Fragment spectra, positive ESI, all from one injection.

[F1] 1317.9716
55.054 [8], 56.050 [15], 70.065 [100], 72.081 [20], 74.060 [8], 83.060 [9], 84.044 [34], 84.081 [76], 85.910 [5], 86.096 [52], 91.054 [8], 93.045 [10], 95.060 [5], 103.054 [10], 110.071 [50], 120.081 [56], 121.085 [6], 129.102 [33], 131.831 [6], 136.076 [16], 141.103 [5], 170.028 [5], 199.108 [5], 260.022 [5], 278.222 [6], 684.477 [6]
By mass alone: 136.076 C8H10NO+, 129.102 C6H13N2O+, 120.081 C8H10N+, 110.071 C5H8N3+, 103.054 C8H7+, 93.045 C5H5N2+, 91.054 C7H7+, 86.096 C5H12N+, 84.081 C5H10N+, 84.044 C4H6NO+, 83.060 C4H7N2+, 74.060 C3H8NO+, 72.081 C4H10N+, 70.065 C4H8N+, 56.050 C3H6N+, 55.054 C4H7+. Commonly read as 136.076 (tyrosine immonium), 120.081 (phenylalanine immonium), 110.071 (histidine immonium), though other structures fit. It comes off at 301 s.

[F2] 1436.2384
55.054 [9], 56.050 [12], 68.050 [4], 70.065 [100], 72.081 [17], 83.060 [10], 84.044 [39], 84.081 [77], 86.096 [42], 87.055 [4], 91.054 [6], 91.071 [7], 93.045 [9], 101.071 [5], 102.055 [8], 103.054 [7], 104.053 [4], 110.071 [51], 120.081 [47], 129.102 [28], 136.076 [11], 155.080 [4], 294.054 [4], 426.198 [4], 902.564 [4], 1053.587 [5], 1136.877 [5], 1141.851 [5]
By mass alone: 136.076 C8H10NO+, 129.102 C6H13N2O+, 120.081 C8H10N+, 110.071 C5H8N3+, 103.054 C8H7+, 102.055 C4H8NO2+, 101.071 C4H9N2O+, 93.045 C5H5N2+, 91.054 C7H7+, 86.096 C5H12N+, 84.081 C5H10N+, 84.044 C4H6NO+, 83.060 C4H7N2+, 72.081 C4H10N+, 70.065 C4H8N+, 56.050 C3H6N+, 55.054 C4H7+. Commonly read as 120.081 (phenylalanine immonium), 110.071 (histidine immonium), 86.096 (leucine or isoleucine immonium), though other structures fit. It comes off at 302 s.

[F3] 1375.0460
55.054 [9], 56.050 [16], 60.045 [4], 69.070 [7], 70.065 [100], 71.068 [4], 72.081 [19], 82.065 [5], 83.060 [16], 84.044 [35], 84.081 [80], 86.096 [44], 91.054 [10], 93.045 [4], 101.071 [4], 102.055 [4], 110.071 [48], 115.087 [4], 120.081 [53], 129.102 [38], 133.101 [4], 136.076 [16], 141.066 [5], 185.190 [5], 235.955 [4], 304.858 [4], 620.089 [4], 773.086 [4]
By mass alone: 136.076 C8H10NO+, 129.102 C6H13N2O+, 120.081 C8H10N+, 110.071 C5H8N3+, 91.054 C7H7+, 86.096 C5H12N+, 84.081 C5H10N+, 84.044 C4H6NO+, 83.060 C4H7N2+, 72.081 C4H10N+, 70.065 C4H8N+, 69.070 C5H9+, 56.050 C3H6N+, 55.054 C4H7+. Commonly read as 136.076 (tyrosine immonium), 120.081 (phenylalanine immonium), 110.071 (histidine immonium), though other structures fit. It comes off at 302 s.

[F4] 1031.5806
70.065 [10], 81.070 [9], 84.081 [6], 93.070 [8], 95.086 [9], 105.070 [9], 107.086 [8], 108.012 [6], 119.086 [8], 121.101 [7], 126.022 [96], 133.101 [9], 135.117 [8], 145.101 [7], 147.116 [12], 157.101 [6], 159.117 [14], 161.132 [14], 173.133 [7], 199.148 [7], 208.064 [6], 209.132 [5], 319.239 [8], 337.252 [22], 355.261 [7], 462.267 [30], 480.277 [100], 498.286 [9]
By mass alone: 173.133 C13H17+, 161.132 C12H17+, 159.117 C12H15+, 157.101 C12H13+, 147.116 C11H15+, 145.101 C11H13+, 135.117 C10H15+, 133.101 C10H13+, 121.101 C9H13+, 119.086 C9H11+, 107.086 C8H11+, 105.070 C8H9+, 95.086 C7H11+, 93.070 C7H9+, 84.081 C5H10N+, 81.070 C6H9+, 70.065 C4H8N+. It comes off at 302 s.

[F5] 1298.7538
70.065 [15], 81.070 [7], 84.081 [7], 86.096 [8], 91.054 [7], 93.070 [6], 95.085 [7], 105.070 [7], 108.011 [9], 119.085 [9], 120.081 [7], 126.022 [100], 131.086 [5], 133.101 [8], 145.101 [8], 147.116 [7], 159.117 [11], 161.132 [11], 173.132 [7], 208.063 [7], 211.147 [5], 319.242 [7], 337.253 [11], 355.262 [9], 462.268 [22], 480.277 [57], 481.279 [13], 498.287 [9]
Tentative composition C66H100N13O14+. This ion alone may not settle the call. It comes off at 305 s.
Annotated peaks: m/z 480.277 C18H38N7O8+; m/z 355.262 C24H35O2+; m/z 337.253 C24H33O+; m/z 319.242 C24H31+; m/z 211.147 C16H19+; m/z 173.132 C13H17+; m/z 161.132 C12H17+; m/z 159.117 C12H15+; m/z 147.116 C11H15+; m/z 145.101 C11H13+; m/z 133.101 C10H13+; m/z 131.086 C10H11+; m/z 120.081 C8H10N+; m/z 119.085 C9H11+; m/z 105.070 C8H9+; m/z 95.085 C7H11+; m/z 93.070 C7H9+; m/z 91.054 C7H7+; m/z 86.096 C5H12N+; m/z 84.081 C5H10N+; m/z 81.070 C6H9+; m/z 70.065 C4H8N+

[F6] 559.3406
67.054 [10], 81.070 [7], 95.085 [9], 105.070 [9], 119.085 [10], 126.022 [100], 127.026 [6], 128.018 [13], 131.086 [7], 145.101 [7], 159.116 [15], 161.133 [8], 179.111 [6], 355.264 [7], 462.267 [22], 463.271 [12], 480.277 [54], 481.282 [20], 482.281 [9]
Tentative composition C28H51N2O7S+. This ion alone may not settle the call. It comes off at 306 s.
Annotated peaks: m/z 480.277 C26H42NO5S+ (loss of C2H9NO2); m/z 463.271 C23H43O7S+ (loss of C5H8N2); m/z 462.267 C26H40NO4S+ (loss of C2H11NO3); m/z 161.133 C12H17+; m/z 159.116 C12H15+; m/z 145.101 C11H13+; m/z 131.086 C10H11+; m/z 128.018 CH6NO6+; m/z 126.022 C2H8NO3S+; m/z 119.085 C9H11+; m/z 105.070 C8H9+; m/z 95.085 C7H11+; m/z 81.070 C6H9+; m/z 67.054 C5H7+

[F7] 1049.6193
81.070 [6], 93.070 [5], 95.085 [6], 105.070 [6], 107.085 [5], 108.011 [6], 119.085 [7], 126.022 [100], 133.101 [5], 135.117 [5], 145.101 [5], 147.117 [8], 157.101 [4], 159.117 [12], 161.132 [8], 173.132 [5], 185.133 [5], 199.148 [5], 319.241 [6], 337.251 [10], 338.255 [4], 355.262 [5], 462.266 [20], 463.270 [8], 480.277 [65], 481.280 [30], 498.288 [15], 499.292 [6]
By mass alone: 161.132 C12H17+, 159.117 C12H15+, 147.117 C11H15+, 145.101 C11H13+, 119.085 C9H11+, 105.070 C8H9+, 95.085 C7H11+, 81.070 C6H9+. It comes off at 306 s.

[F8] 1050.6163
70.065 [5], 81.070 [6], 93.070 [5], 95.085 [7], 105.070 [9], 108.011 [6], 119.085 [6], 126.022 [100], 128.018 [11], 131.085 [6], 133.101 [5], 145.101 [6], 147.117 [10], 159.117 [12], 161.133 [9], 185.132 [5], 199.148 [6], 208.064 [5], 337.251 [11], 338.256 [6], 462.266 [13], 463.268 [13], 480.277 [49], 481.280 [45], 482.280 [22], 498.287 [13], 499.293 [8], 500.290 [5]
By mass alone: 161.133 C12H17+, 159.117 C12H15+, 147.117 C11H15+, 145.101 C11H13+, 133.101 C10H13+, 131.085 C10H11+, 119.085 C9H11+, 105.070 C8H9+, 95.085 C7H11+, 81.070 C6H9+, 70.065 C4H8N+. It comes off at 306 s.

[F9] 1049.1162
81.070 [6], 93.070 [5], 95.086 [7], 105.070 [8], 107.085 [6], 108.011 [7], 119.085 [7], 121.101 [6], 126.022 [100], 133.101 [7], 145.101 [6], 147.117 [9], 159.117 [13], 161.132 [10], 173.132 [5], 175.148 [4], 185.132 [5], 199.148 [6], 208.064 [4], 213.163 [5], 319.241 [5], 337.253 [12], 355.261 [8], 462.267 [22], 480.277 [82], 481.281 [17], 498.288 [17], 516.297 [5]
By mass alone: 161.132 C12H17+, 159.117 C12H15+, 147.117 C11H15+, 145.101 C11H13+, 133.101 C10H13+, 121.101 C9H13+, 119.085 C9H11+, 107.085 C8H11+, 105.070 C8H9+, 95.086 C7H11+, 93.070 C7H9+, 81.070 C6H9+. It comes off at 306 s.

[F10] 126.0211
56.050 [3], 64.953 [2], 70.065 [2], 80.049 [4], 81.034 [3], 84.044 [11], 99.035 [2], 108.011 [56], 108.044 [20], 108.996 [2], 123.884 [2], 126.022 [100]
Tentatively Taurine, NCCS(=O)(=O)O (C2H7NO3S, [M+H]+). It comes off at 309 s.
Chance of each structure for C2H7NO3S [M+H]+: Taurine, NCCS(=O)(=O)O, p=60%; none of these, p=40%
Annotated peaks: m/z 126.022 C2H8NO3S+ (precursor); m/z 108.011 C2H6NO2S+ (loss of H2O)

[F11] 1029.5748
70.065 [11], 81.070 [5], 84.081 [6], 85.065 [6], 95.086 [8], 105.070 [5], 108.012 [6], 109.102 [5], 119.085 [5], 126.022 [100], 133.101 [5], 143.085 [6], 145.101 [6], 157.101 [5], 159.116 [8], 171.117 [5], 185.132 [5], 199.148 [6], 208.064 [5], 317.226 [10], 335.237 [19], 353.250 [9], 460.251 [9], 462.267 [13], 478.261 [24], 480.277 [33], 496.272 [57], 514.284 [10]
By mass alone: 159.116 C12H15+, 145.101 C11H13+, 133.101 C10H13+, 119.085 C9H11+, 105.070 C8H9+, 95.086 C7H11+, 85.065 C5H9O+, 84.081 C5H10N+, 70.065 C4H8N+. It comes off at 313 s.

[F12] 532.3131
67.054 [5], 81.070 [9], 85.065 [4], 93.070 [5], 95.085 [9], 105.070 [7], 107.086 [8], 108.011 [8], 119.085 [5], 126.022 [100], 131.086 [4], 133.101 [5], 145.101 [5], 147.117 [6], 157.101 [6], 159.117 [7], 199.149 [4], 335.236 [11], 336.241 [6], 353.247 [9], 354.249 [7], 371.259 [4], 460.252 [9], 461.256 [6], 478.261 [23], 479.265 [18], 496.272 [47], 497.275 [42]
Ion C26H47N2O7S+, likely [M+NH4]+ of C26H43NO7S; structure open. The selected precursor is its M+1 isotope peak. It comes off at 318 s.

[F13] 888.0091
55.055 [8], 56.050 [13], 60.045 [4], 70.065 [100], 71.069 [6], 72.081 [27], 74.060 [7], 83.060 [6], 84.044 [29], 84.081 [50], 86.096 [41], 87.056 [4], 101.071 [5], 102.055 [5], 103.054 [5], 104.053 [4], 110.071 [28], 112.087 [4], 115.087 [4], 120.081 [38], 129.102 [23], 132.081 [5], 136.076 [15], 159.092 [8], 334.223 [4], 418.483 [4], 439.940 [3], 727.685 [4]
By mass alone: 132.081 C9H10N+, 129.102 C6H13N2O+, 120.081 C8H10N+, 110.071 C5H8N3+, 101.071 C4H9N2O+, 86.096 C5H12N+, 84.081 C5H10N+, 84.044 C4H6NO+, 83.060 C4H7N2+, 74.060 C3H8NO+, 72.081 C4H10N+, 70.065 C4H8N+, 56.050 C3H6N+, 55.055 C4H7+. Commonly read as 120.081 (phenylalanine immonium), 110.071 (histidine immonium), 86.096 (leucine or isoleucine immonium), though other structures fit. It comes off at 324 s.

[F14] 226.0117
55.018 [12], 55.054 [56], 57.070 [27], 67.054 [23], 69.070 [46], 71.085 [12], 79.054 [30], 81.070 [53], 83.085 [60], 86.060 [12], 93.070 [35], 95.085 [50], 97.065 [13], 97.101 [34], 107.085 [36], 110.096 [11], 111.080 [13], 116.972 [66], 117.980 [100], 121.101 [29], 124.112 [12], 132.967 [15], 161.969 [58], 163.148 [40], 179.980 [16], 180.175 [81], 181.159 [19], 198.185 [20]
Reads as inorganic or metal-containing ion. This scan alone may not settle the call. It comes off at 325 s.

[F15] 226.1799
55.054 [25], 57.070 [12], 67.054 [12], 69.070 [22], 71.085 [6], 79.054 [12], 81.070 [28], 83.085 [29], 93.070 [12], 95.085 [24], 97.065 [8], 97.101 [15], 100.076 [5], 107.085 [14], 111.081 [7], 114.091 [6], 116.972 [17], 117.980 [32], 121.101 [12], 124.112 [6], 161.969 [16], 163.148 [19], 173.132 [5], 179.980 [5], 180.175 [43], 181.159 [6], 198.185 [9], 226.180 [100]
Tentative composition C13H24NO2+. It comes off at 326 s.
Chance of each structure for C13H25NO3 [M+H-H2O]+: 13-amino-13-oxotridecanoic acid, NC(=O)CCCCCCCCCCCC(=O)O (in silico), p=11%; none of these, p=89%
Annotated peaks: m/z 226.180 C13H24NO2+ (precursor); m/z 198.185 C12H24NO+ (loss of CO); m/z 181.159 C12H21O+ (loss of CH3NO); m/z 180.175 C12H22N+ (loss of CH2O2); m/z 173.132 C13H17+ (loss of 2 H2O + NH3); m/z 163.148 C12H19+ (loss of CH5NO2); m/z 124.112 C8H14N+ (loss of C5H10O2); m/z 121.101 C9H13+ (loss of C4H11NO2); m/z 114.091 C6H12NO+ (loss of C7H12O); m/z 111.081 C7H11O+ (loss of C6H13NO); m/z 107.085 C8H11+ (loss of C5H13NO2); m/z 100.076 C5H10NO+ (loss of C8H14O); m/z 97.101 C7H13+ (loss of C6H11NO2); m/z 97.065 C6H9O+ (loss of C7H15NO); m/z 95.085 C7H11+ (loss of C6H13NO2); m/z 93.070 C7H9+ (loss of C6H15NO2); m/z 83.085 C6H11+ (loss of C7H13NO2); m/z 81.070 C6H9+ (loss of C7H15NO2); m/z 79.054 C6H7+ (loss of C7H17NO2); m/z 71.085 C5H11+ (loss of C8H13NO2); m/z 69.070 C5H9+ (loss of C8H15NO2); m/z 67.054 C5H7+ (loss of C8H17NO2); m/z 57.070 C4H9+ (loss of C9H15NO2); m/z 55.054 C4H7+ (loss of C9H17NO2)

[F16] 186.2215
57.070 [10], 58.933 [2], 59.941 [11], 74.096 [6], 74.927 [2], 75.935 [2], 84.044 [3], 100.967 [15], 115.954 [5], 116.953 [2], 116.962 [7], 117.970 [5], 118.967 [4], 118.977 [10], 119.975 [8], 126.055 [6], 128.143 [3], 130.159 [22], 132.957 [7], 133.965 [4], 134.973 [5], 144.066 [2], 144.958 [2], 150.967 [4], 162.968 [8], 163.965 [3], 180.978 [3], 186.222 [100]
Ion formula C12H28N+; adduct and structure open. It comes off at 327 s.

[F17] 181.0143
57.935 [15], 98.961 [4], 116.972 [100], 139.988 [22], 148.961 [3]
Reads as inorganic or metal-containing ion. It comes off at 327 s.

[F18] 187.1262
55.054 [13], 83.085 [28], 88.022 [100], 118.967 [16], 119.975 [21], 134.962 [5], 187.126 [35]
Likely 3-cyclohexyl-1,1-dimethylthiourea, CN(C)C(=S)NC1CCCCC1 (C9H18N2S, [M+H]+). Likely class: Thioureas. It comes off at 332 s.
Chance of each structure for C9H18N2S [M+H]+: 3-cyclohexyl-1,1-dimethylthiourea, CN(C)C(=S)NC1CCCCC1, p=74%; none of these, p=26%
Annotated peaks: m/z 187.126 C9H19N2S+ (precursor); m/z 88.022 C3H6NS+ (loss of C6H13N); m/z 83.085 C6H11+ (*C1CCCCC1); m/z 55.054 C4H7+ (loss of C5H12N2S)

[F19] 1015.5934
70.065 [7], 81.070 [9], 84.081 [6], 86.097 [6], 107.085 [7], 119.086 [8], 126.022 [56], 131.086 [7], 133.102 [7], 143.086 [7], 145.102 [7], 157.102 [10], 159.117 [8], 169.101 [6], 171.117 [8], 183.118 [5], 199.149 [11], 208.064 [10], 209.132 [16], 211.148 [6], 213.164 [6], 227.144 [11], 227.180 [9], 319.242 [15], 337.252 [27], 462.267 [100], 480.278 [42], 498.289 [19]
By mass alone: 171.117 C13H15+, 169.101 C13H13+, 159.117 C12H15+, 133.102 C10H13+, 107.085 C8H11+, 86.097 C5H12N+, 84.081 C5H10N+, 81.070 C6H9+, 70.065 C4H8N+. It comes off at 334 s.

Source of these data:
Source: Mus musculus
Mass spectrometer: Q Exactive
Study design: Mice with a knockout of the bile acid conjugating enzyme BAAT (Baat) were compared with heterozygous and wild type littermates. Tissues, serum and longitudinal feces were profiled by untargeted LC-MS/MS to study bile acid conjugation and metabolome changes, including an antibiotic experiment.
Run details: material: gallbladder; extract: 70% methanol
Project: BAAT knockout mouse metabolome
Keywords: Mouse, bile acid, BAAT
